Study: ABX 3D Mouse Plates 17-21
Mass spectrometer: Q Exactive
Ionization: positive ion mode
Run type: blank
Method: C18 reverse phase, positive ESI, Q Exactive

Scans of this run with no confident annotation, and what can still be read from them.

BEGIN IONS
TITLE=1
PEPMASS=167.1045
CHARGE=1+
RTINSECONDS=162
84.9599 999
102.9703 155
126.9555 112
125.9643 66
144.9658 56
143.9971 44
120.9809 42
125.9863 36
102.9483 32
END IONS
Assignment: Likely inorganic or metal-containing ion. Estimated probability 0.80.

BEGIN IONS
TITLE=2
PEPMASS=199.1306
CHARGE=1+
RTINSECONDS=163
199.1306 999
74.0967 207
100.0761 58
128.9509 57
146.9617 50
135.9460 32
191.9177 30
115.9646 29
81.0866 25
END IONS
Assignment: Ion formula probably C14H16N+. What was isolated is the M+1 isotope of that ion.

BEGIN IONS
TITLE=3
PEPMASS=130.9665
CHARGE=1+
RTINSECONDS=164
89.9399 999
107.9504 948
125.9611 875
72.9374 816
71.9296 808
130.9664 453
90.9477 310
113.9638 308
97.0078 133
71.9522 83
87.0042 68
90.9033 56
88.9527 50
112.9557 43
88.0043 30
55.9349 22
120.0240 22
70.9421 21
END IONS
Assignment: Likely inorganic or metal-containing ion. Estimated probability 0.80.

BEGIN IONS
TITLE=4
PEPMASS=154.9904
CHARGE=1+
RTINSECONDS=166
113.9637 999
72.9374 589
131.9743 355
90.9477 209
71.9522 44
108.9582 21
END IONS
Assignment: Likely inorganic or metal-containing ion. Estimated probability 0.80.

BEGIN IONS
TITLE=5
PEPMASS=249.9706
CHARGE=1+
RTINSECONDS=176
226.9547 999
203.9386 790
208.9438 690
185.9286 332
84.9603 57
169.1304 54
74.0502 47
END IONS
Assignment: Likely inorganic or metal-containing ion. Estimated probability 0.80.

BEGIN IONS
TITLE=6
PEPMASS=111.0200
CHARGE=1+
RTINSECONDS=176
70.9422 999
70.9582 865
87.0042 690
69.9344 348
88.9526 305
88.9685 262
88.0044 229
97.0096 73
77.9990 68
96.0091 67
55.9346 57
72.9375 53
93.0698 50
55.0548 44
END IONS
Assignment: Likely inorganic or metal-containing ion. Estimated probability 0.80.

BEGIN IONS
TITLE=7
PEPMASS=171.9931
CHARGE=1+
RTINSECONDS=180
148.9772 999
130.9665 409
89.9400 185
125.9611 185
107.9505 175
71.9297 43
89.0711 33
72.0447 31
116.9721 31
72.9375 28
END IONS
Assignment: Likely inorganic or metal-containing ion. Estimated probability 0.80.

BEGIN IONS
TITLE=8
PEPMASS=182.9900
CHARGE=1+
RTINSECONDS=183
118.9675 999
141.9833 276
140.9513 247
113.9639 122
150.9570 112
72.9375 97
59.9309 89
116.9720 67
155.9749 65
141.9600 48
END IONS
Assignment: Likely inorganic or metal-containing ion. Estimated probability 0.80.
